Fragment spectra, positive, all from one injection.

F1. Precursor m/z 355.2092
{"peaks": {"355.2102": [100, "precursor"],"167.1068": [6, "C10H15O2+"],"163.0757": [8, "C10H11O2+"],"155.1067": [6, "C9H15O2+"],"151.1120": [6, "C10H15O+"],"149.0598": [6, "C9H9O2+"],"147.1169": [6, "C11H15+"],"137.0963": [6, "C9H13O+"],"133.1014": 7,"127.0754": [9, "C7H11O2+"],"125.0963": 9,"123.0807": 7,"121.1013": 8,"119.0857": [6, "C9H11+"],"111.0805": [10, "C7H11O+"],"109.1014": [10, "C8H13+"],"107.0856": [10, "C8H11+"],"105.0700": [5, "C8H9+"],"99.0805": [10, "C6H11O+"],"99.0442": [7, "C5H7O2+"],"95.0857": [12, "C7H11+"],"93.0700": [13, "C7H9+"],"85.0649": [6, "C5H9O+"],"81.0701": [15, "C6H9+"],"71.0858": [7, "C5H11+"],"71.0495": [6, "C4H7O+"],"69.0702": [6, "C5H9+"],"67.0546": [7, "C5H7+"]}}
ID: Ion formula probably C19H31O6+. Another ion of the same compound would help confirm this. (p = 0.78). RT 213 s.

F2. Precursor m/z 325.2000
{"peaks": {"307.1902": [37, "C18H27O4+ loss of H2O"],"289.1800": [41, "C18H25O3+ loss of 2 H2O"],"165.0913": [100, "C10H13O2+"],"159.1019": [27, "C8H15O3+"],"156.9900": 30,"153.0913": [29, "C9H13O2+"],"151.1121": [37, "C10H15O+"],"151.0758": [28, "C9H11O2+"],"141.0912": [25, "C8H13O2+"],"137.0963": [27, "C9H13O+"],"133.1013": 32,"125.0962": 30,"123.0806": 42,"121.1014": 31,"111.0806": [25, "C7H11O+"],"109.1013": [42, "C8H13+"],"109.0650": [25, "C7H9O+"],"107.0856": [40, "C8H11+"],"105.0701": [25, "C8H9+"],"99.0806": [52, "C6H11O+"],"99.0442": [36, "C5H7O2+"],"97.0650": [26, "C6H9O+"],"95.0857": [81, "C7H11+"],"93.0700": [43, "C7H9+"],"81.0701": [53, "C6H9+"],"71.0859": [47, "C5H11+"],"69.0703": [25, "C5H9+"],"67.0547": [31, "C5H7+"]}}
ID: Ion formula probably C18H29O5+. A better scan would help confirm this. (p = 0.90). RT 214 s.

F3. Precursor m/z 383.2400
{"peaks": {"163.1120": [30, "C11H15O+"],"155.1068": [32, "C9H15O2+"],"153.0911": [30, "C9H13O2+"],"151.1118": [35, "C10H15O+"],"149.0963": 34,"147.1170": [32, "C11H15+"],"137.0962": [31, "C9H13O+"],"133.1013": 35,"127.1120": [31, "C8H15O+"],"125.0963": 66,"123.0806": 42,"121.1013": 43,"119.0858": [43, "C9H11+"],"111.0805": [40, "C7H11O+"],"109.1013": [100, "C8H13+"],"109.0650": [43, "C7H9O+"],"107.0856": [64, "C8H11+"],"105.0701": [31, "C8H9+"],"99.0806": [60, "C6H11O+"],"99.0442": [50, "C5H7O2+"],"97.0650": [38, "C6H9O+"],"95.0857": [82, "C7H11+"],"93.0700": [59, "C7H9+"],"85.0650": [41, "C5H9O+"],"81.0702": [67, "C6H9+"],"71.0859": [39, "C5H11+"],"71.0495": [36, "C4H7O+"],"67.0546": [60, "C5H7+"]}}
ID: Ion formula probably C21H35O6+. (p = 0.63). RT 214 s.

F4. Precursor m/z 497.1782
{"peaks": {"497.1789": [100, "precursor"],"381.0953": [10, "C19H18NaO7+"],"277.0681": [15, "C12H14NaO6+"],"234.0819": 5,"233.0788": [29, "C11H14NaO4+"],"183.1019": [4, "C10H15O3+"],"153.0914": [5, "C9H13O2+"],"151.1120": [5, "C10H15O+"],"133.1013": 5,"133.0862": 4,"129.0524": [20, "C4H10NaO3+"],"127.1118": [4, "C8H15O+"],"127.0756": [4, "C7H11O2+"],"125.0963": 8,"123.0805": 6,"121.1013": 5,"119.0856": [4, "C9H11+"],"109.1014": [7, "C8H13+"],"109.0650": [5, "C7H9O+"],"107.0856": [8, "C8H11+"],"99.0442": [7, "C5H7O2+"],"97.1013": [4, "C7H13+"],"95.0856": [8, "C7H11+"],"95.0492": [4, "C6H7O+"],"93.0700": [5, "C7H9+"],"89.0599": [8, "C4H9O2+"],"81.0701": [5, "C6H9+"],"69.0703": [4, "C5H9+"]}}
ID: C25H30NaO9+; most likely C25H30O9 as [M+Na]+. No structure assigned. A better scan would help confirm this. (p = 0.83). RT 214 s.

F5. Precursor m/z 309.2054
{"peaks": {"309.2055": [100, "precursor"],"292.1987": 23,"291.1951": [98, "C18H27O3+ loss of H2O"],"273.1847": [16, "C18H25O2+ loss of 2 H2O"],"263.2006": [12, "C17H27O2+ loss of CH2O2"],"193.1225": [47, "C12H17O2+"],"165.0912": [12, "C10H13O2+"],"151.1119": [13, "C10H15O+"],"151.0756": [16, "C9H11O2+"],"137.0963": [13, "C9H13O+"],"133.1013": 14,"125.0962": 13,"123.0805": 26,"121.1013": 14,"119.0856": [14, "C9H11+"],"109.1013": [16, "C8H13+"],"107.0856": [18, "C8H11+"],"105.0700": [12, "C8H9+"],"99.0805": [19, "C6H11O+"],"95.0856": [34, "C7H11+"],"95.0492": [12, "C6H7O+"],"93.0700": [20, "C7H9+"],"81.0701": [27, "C6H9+"],"79.0545": [15, "C6H7+"],"71.0859": [21, "C5H11+"],"69.0703": [13, "C5H9+"],"67.0546": [19, "C5H7+"],"55.0548": [12, "C4H7+"]}}
ID: A weak lead: FA 18:4;O2, C18H28O4, [M+H]+. (p = 0.58). RT 214 s.

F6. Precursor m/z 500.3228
{"peaks": {"296.1933": 13,"295.1900": [61, "C17H27O4+"],"277.1798": [45, "C17H25O3+"],"259.1693": [17, "C17H23O2+"],"213.1122": [22, "C11H17O4+"],"195.1017": [100, "C11H15O3+"],"183.1018": [71, "C10H15O3+"],"177.0911": [13, "C11H13O2+"],"167.1069": [54, "C10H15O2+"],"165.0913": [21, "C10H13O2+"],"153.0911": [30, "C9H13O2+"],"151.1119": [29, "C10H15O+"],"149.0963": 24,"145.1014": [16, "C11H13+"],"139.1119": [16, "C9H15O+"],"139.0755": [14, "C8H11O2+"],"135.0806": 12,"133.1013": 21,"125.0962": 34,"123.0806": 12,"121.1013": 14,"119.0857": [12, "C9H11+"],"111.0806": [13, "C7H11O+"],"109.1013": [17, "C8H13+"],"107.0857": [17, "C8H11+"],"95.0856": [16, "C7H11+"],"93.0700": [14, "C7H9+"],"81.0701": [14, "C6H9+"]}}
ID: C26H46NO8+; most likely C26H42O8 as [M+NH4]+. No structure assigned. A better scan would help confirm this. (p = 0.89). RT 215 s.

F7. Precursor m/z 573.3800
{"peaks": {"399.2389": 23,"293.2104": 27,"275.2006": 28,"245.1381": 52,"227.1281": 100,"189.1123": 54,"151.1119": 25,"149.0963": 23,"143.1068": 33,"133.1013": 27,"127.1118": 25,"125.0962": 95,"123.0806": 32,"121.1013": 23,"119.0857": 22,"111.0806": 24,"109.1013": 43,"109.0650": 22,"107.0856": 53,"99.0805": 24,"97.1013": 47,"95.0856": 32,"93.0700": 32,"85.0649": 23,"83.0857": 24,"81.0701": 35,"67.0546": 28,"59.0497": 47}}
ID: Ion formula probably C30H54NO9+. The selected precursor is its M+1 isotope peak. (p = 0.68). RT 215 s.

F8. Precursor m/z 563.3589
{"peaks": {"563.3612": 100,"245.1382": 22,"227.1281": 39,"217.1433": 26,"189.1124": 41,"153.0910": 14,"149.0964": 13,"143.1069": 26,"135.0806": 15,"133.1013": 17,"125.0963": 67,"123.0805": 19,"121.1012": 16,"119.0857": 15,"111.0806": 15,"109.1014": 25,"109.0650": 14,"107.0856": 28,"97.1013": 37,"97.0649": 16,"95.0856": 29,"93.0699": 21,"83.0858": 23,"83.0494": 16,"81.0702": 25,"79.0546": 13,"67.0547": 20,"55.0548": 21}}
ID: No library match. Formula candidates: C32H51O8+ (score 0.21, explains 100%). By mass alone: 119.0857 C9H11+, 109.1014 C8H13+, 97.1013 C7H13+, 83.0858 C6H11+, 81.0702 C6H9+, 79.0546 C6H7+, 67.0547 C5H7+, 55.0548 C4H7+. RT 215 s.

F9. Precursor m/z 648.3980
{"peaks": {"335.2187": 31,"283.1532": [26, "C15H23O5+"],"245.1371": [27, "C12H21O5+"],"227.1281": [100, "C12H19O4+"],"191.1070": [27, "C12H15O2+"],"189.1126": [43, "C9H17O4+"],"181.1227": [23, "C11H17O2+"],"163.1119": [34, "C11H15O+"],"153.0913": [23, "C9H13O2+"],"149.0964": 23,"133.1013": 27,"125.0963": 76,"123.0806": 24,"121.1014": 26,"119.0855": [19, "C9H11+"],"111.0807": [20, "C7H11O+"],"109.1013": [34, "C8H13+"],"109.0652": [20, "C7H9O+"],"107.0857": [40, "C8H11+"],"97.1013": [43, "C7H13+"],"97.0649": [19, "C6H9O+"],"95.0855": [31, "C7H11+"],"95.0493": [20, "C6H7O+"],"93.0700": [30, "C7H9+"],"85.0648": [20, "C5H9O+"],"83.0858": [23, "C6H11+"],"81.0701": [32, "C6H9+"],"67.0547": [23, "C5H7+"]}}
ID: C32H58NO12+; most likely C32H54O12 as [M+NH4]+. No structure assigned. A better scan would help confirm this. (p = 0.78). RT 215 s.

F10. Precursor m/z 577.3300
{"peaks": {"577.3361": [100, "precursor"],"245.1381": 32,"227.1281": [73, "C12H19O4+"],"213.1123": [38, "C11H17O4+"],"189.1122": [50, "C9H17O4+"],"153.0912": [24, "C9H13O2+"],"149.0963": 21,"133.1012": 22,"125.0963": 88,"123.0806": 24,"121.1014": 24,"119.0857": [25, "C9H11+"],"111.0806": [29, "C7H11O+"],"109.1013": [54, "C8H13+"],"109.0649": [21, "C7H9O+"],"107.0857": [42, "C8H11+"],"97.1014": [44, "C7H13+"],"97.0650": [23, "C6H9O+"],"95.0856": [44, "C7H11+"],"93.0700": [38, "C7H9+"],"85.0651": [20, "C5H9O+"],"83.0858": [35, "C6H11+"],"83.0494": [23, "C5H7O+"],"81.0702": [42, "C6H9+"],"79.0546": [22, "C6H7+"],"67.0546": [35, "C5H7+"],"59.0497": [24, "C3H7O+"],"55.0548": [26, "C4H7+"]}}
ID: C30H50NaO9+; most likely C30H50O9 as [M+Na]+. No structure assigned. Another ion of the same compound would help confirm this. (p = 0.71). RT 216 s.

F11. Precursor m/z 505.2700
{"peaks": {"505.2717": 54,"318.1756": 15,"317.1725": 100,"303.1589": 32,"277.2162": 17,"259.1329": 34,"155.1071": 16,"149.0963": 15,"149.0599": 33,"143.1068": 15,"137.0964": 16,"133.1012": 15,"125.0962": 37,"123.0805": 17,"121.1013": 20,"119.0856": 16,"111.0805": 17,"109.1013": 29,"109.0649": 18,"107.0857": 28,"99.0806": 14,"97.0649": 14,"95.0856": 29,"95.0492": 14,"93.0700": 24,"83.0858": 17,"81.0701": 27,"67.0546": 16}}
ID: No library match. No formula scored well. By mass alone: 107.0857 C8H11+, 83.0858 C6H11+, 81.0701 C6H9+, 67.0546 C5H7+. RT 216 s.

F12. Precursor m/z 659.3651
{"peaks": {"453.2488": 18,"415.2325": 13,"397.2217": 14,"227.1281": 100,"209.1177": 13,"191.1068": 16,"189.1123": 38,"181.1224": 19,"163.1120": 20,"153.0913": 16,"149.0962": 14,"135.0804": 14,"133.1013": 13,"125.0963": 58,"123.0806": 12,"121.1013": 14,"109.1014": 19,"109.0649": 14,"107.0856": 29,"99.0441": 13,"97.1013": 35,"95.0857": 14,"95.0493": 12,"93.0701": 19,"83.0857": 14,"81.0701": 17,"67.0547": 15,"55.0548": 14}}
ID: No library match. Formula candidates: C33H55O13+ (score 0.13, explains 100%). By mass alone: 109.1014 C8H13+, 97.1013 C7H13+, 95.0857 C7H11+, 93.0701 C7H9+, 83.0857 C6H11+, 81.0701 C6H9+, 67.0547 C5H7+, 55.0548 C4H7+. RT 216 s.

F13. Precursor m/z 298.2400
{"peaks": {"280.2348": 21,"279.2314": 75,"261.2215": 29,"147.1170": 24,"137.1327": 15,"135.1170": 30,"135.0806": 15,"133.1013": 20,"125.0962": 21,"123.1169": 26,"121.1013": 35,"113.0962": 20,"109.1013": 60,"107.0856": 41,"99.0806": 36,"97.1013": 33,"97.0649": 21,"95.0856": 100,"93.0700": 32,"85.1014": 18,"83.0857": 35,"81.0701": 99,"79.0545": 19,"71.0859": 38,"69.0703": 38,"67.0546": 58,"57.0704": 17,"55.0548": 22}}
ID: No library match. No formula scored well. By mass alone: 137.1327 C10H17+, 97.1013 C7H13+, 93.0700 C7H9+, 85.1014 C6H13+, 83.0857 C6H11+, 81.0701 C6H9+, 79.0545 C6H7+, 71.0859 C5H11+, 69.0703 C5H9+, 67.0546 C5H7+, 57.0704 C4H9+, 55.0548 C4H7+. RT 216 s.

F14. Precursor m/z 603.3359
{"peaks": {"416.2368": 8,"415.2336": [32, "C21H35O8+"],"398.2264": 7,"397.2228": [34, "C21H33O7+"],"379.2117": [8, "C21H31O6+"],"245.1383": [13, "C12H21O5+"],"228.1318": 10,"227.1283": [100, "C12H19O4+"],"213.1121": [6, "C11H17O4+"],"189.1125": [53, "C9H17O4+"],"171.1021": [14, "C9H15O3+"],"153.0913": [24, "C9H13O2+"],"143.1070": [7, "C8H15O2+"],"137.0964": [6, "C9H13O+"],"135.0807": 9,"125.0963": 73,"123.0807": 7,"111.0807": [8, "C7H11O+"],"109.1015": [10, "C8H13+"],"107.0857": [19, "C8H11+"],"97.1014": [52, "C7H13+"],"95.0857": [9, "C7H11+"],"93.0700": [10, "C7H9+"],"83.0858": [17, "C6H11+"],"81.0701": [12, "C6H9+"],"79.0545": [8, "C6H7+"],"67.0546": [11, "C5H7+"],"55.0548": [11, "C4H7+"]}}
ID: Ion formula probably C30H51O12+. RT 217 s.

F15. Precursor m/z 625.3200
{"peaks": {"625.3183": [100, "precursor"],"437.2144": 51,"227.1279": 49,"211.0945": [78, "C9H16NaO4+"],"189.1117": [25, "C9H17O4+"],"167.1071": [20, "C10H15O2+"],"163.1119": [27, "C11H15O+"],"153.0912": [20, "C9H13O2+"],"149.0965": 25,"145.1016": [24, "C11H13+"],"135.0808": 23,"133.1016": 21,"127.0758": [21, "C7H11O2+"],"125.0963": 71,"123.0807": 31,"121.1013": 24,"119.0859": [22, "C9H11+"],"111.0808": [25, "C7H11O+"],"109.1014": [25, "C8H13+"],"109.0650": [29, "C7H9O+"],"107.0858": [42, "C8H11+"],"99.0442": [27, "C5H7O2+"],"97.1015": [40, "C7H13+"],"97.0651": [19, "C6H9O+"],"95.0857": [34, "C7H11+"],"95.0494": [20, "C6H7O+"],"93.0700": [33, "C7H9+"],"81.0702": [26, "C6H9+"]}}
ID: Ion formula probably C30H50NaO12+. RT 217 s.

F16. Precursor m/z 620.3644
{"peaks": {"415.2337": [29, "C21H35O8+"],"397.2227": [18, "C21H33O7+"],"245.1386": [28, "C12H21O5+"],"227.1281": [100, "C12H19O4+"],"189.1124": [45, "C9H17O4+"],"171.1020": [14, "C9H15O3+"],"157.1018": [15, "C12H13+"],"153.0911": [18, "C9H13O2+"],"149.0965": 14,"135.0807": 14,"133.1014": 15,"125.0963": 71,"123.0806": 17,"121.1014": 21,"119.0858": [16, "C9H11+"],"111.0806": [14, "C7H11O+"],"109.1015": [21, "C8H13+"],"109.0650": [13, "C7H9O+"],"107.0857": [31, "C8H11+"],"97.1014": [39, "C7H13+"],"97.0649": [17, "C6H9O+"],"95.0857": [24, "C7H11+"],"93.0700": [24, "C7H9+"],"83.0858": [19, "C6H11+"],"81.0702": [24, "C6H9+"],"79.0546": [16, "C6H7+"],"67.0548": [24, "C5H7+"],"55.0549": [14, "C4H7+"]}}
ID: Ion formula probably C30H54NO12+. RT 218 s.

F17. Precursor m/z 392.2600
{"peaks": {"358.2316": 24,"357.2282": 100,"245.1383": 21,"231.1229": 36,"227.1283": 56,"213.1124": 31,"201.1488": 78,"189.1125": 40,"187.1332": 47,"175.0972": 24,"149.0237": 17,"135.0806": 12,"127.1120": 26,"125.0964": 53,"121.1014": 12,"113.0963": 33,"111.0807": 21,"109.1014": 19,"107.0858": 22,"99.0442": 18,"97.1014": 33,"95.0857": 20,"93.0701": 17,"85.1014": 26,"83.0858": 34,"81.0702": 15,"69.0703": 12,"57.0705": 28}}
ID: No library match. No formula scored well. By mass alone: 109.1014 C8H13+, 107.0858 C8H11+, 97.1014 C7H13+, 95.0857 C7H11+, 93.0701 C7H9+, 85.1014 C6H13+, 83.0858 C6H11+, 81.0702 C6H9+, 69.0703 C5H9+, 57.0705 C4H9+. RT 218 s.

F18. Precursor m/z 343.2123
{"peaks": {"343.2126": [10, "precursor"],"325.2012": [12, "C18H29O5+ loss of H2O"],"227.1283": [17, "C12H19O4+"],"189.1124": [82, "C9H17O4+"],"171.1019": [19, "C9H15O3+"],"163.1120": [18, "C11H15O+"],"155.1069": [63, "C9H15O2+"],"153.0913": [11, "C9H13O2+"],"145.1015": [9, "C11H13+"],"137.0963": [51, "C9H13O+"],"135.1170": [13, "C10H15+"],"125.0963": 56,"121.1013": 16,"119.0857": [19, "C9H11+"],"109.1014": [100, "C8H13+"],"107.0857": [19, "C8H11+"],"99.0806": [42, "C6H11O+"],"97.1013": [38, "C7H13+"],"95.0857": [79, "C7H11+"],"95.0493": [11, "C6H7O+"],"93.0701": [28, "C7H9+"],"83.0857": [13, "C6H11+"],"81.0701": [17, "C6H9+"],"79.0545": [11, "C6H7+"],"71.0859": [33, "C5H11+"],"69.0339": [10, "C4H5O+"],"67.0546": [33, "C5H7+"],"55.0548": [12, "C4H7+"]}}
ID: C18H31O6+; most likely C18H30O6 as [M+H]+. No structure assigned. (p = 0.87). RT 218 s.

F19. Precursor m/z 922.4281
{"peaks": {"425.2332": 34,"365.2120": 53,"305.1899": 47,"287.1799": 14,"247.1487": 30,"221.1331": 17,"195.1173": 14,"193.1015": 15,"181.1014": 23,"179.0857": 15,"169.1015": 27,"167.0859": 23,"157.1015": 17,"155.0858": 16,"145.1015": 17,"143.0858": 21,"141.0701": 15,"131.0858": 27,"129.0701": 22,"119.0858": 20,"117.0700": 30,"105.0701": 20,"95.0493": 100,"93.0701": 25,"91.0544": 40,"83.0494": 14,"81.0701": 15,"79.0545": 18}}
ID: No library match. No formula scored well. By mass alone: 157.1015 C12H13+, 155.0858 C12H11+, 145.1015 C11H13+, 143.0858 C11H11+, 141.0701 C11H9+, 131.0858 C10H11+, 129.0701 C10H9+, 119.0858 C9H11+, 105.0701 C8H9+, 93.0701 C7H9+, 91.0544 C7H7+, 81.0701 C6H9+, 79.0545 C6H7+. RT 219 s.

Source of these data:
Organism or sample type: Homo sapiens
Acquired on: Q Exactive
Material: arm skin swab
Extract: ethanol-water (9:1)
Time: day 7
Method: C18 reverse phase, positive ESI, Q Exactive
